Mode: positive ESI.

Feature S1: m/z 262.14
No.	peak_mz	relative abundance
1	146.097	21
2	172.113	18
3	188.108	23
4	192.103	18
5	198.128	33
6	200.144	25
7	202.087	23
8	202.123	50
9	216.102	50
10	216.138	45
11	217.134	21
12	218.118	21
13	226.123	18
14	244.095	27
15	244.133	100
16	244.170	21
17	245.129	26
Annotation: Formula: undetermined. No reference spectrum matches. RT = 0.7 min

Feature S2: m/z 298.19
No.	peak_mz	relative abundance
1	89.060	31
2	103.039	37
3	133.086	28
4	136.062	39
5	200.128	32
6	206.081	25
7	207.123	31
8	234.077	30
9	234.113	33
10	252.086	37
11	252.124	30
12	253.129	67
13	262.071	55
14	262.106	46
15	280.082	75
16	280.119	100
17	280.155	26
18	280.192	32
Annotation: Low-mass fragments fit 133.086 C6H13O3+, 89.060 C4H9O2+. Formula: undetermined. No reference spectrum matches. RT = 2.4 min

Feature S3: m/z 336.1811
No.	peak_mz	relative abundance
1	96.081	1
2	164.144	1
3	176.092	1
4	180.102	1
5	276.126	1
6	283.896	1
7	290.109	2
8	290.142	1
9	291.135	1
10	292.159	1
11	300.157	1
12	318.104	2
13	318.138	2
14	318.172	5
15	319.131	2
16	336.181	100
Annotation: Low-mass fragments fit 96.081 C6H10N+. Formula: undetermined. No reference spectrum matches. RT = 0.7 min

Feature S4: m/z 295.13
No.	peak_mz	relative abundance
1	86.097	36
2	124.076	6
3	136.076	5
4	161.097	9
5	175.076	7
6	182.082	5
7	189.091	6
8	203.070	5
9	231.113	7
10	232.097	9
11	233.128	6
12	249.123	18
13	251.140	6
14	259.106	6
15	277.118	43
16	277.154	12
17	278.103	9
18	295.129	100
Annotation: Low-mass fragments fit 136.076 C8H10NO+, 124.076 C7H10NO+, 86.097 C5H12N+. Formula: undetermined. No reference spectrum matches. RT = 2.6 min

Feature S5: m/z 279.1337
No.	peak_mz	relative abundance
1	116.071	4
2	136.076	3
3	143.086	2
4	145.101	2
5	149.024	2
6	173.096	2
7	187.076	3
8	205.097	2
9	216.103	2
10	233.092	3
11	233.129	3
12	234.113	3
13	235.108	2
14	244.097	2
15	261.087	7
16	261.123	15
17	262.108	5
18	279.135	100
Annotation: Low-mass fragments fit 143.086 C11H11+, 136.076 C8H10NO+, 116.071 C5H10NO2+. Formula: undetermined. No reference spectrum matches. RT = 2.2 min

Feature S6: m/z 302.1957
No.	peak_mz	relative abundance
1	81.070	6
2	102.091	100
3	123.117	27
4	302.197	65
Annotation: Low-mass fragments fit 123.117 C9H15+, 102.091 C5H12NO+, 81.070 C6H9+. Formula: undetermined. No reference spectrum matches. RT = 2.2 min

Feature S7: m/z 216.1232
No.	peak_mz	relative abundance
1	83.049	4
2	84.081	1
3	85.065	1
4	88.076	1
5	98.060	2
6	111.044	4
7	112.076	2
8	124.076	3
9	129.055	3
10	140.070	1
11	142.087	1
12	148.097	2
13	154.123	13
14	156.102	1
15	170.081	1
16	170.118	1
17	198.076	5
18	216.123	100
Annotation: Low-mass fragments fit 170.118 C9H16NO2+, 170.081 C8H12NO3+, 156.102 C8H14NO2+, 154.123 C9H16NO+, 148.097 C6H14NO3+, 142.087 C7H12NO2+, 140.070 C7H10NO2+, 129.055 C6H9O3+, 124.076 C7H10NO+, 112.076 C6H10NO+, 111.044 C6H7O2+, 98.060 C5H8NO+, 88.076 C4H10NO+, 85.065 C5H9O+, 84.081 C5H10N+, 83.049 C5H7O+. Formula: undetermined. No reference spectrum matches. RT = 2.1 min

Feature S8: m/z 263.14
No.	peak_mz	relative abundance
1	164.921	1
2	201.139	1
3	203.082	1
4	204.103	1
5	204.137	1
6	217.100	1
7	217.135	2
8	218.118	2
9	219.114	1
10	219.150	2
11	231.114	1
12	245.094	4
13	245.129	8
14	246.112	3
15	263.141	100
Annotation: Formula: undetermined. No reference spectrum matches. RT = 0.7 min

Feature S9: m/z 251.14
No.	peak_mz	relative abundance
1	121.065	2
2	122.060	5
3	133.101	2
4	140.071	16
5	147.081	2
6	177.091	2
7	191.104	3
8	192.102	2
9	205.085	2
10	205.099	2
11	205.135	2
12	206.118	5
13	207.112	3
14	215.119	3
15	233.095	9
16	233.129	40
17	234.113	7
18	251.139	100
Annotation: Low-mass fragments fit 140.071 C7H10NO2+, 122.060 C7H8NO+. Formula: undetermined. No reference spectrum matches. RT = 2.7 min

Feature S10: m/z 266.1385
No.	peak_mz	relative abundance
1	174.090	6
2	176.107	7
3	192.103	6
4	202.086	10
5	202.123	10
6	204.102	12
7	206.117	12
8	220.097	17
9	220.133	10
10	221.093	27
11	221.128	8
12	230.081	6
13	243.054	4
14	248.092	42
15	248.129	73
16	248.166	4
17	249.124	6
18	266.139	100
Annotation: Probably not a sample metabolite as such: calcium adduct ion, CaC11H25NO2Na+. Confidence 0.70. RT = 2.8 min

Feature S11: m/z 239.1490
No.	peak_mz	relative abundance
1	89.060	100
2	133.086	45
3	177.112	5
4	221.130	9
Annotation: Low-mass fragments fit 133.086 C6H13O3+, 89.060 C4H9O2+. Formula: undetermined. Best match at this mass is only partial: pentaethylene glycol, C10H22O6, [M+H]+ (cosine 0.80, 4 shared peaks). RT = 2.2 min

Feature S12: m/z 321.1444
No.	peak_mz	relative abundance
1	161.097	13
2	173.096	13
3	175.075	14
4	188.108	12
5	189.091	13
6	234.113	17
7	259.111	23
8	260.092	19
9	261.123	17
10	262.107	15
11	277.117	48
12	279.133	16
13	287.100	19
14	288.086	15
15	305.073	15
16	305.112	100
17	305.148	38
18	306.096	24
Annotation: Formula: undetermined. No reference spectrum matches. RT = 2.1 min

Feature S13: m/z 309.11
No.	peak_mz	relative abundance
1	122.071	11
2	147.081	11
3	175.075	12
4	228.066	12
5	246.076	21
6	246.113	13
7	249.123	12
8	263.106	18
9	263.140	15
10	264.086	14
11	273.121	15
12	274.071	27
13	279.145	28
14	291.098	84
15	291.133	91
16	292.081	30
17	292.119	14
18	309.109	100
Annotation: Low-mass fragments fit 122.071 C6H8N3+. Formula: undetermined. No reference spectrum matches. RT = 2.2 min

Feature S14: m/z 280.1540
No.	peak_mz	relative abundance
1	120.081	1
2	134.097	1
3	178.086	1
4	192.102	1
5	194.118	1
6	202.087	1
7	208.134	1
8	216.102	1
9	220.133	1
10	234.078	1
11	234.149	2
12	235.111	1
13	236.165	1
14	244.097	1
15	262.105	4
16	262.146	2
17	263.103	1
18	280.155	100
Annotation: Low-mass fragments fit 134.097 C9H12N+, 120.081 C8H10N+. Formula: undetermined. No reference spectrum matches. RT = 1.6 min

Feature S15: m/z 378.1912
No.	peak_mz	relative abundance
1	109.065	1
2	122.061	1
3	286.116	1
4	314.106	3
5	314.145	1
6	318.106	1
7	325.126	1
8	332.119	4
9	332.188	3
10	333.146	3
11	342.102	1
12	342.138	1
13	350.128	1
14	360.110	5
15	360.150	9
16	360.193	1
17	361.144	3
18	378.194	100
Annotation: Low-mass fragments fit 122.061 C7H8NO+. Formula: undetermined. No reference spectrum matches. RT = 2.6 min

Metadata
Source given for the study: environmental samples
MS platform: Q Exactive
Preparation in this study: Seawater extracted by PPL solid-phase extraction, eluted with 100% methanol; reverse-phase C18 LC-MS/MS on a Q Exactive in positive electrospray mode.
Study design: Non-targeted LC-MS/MS of solid-phase extracted (PPL) dissolved organic matter from marine community metabolomes of the California Current Ecosystem. The runs are field samples along a cruise, with blanks and QC runs; no experimental contrast is designed.
Run details: latitude and longitude as deposited: 34.85 N, 121.51 W; method: C18 reverse phase, positive ESI, Q Exactive; extract: PPL solid-phase extraction, methanol elution; material: seawater dissolved organic matter
Data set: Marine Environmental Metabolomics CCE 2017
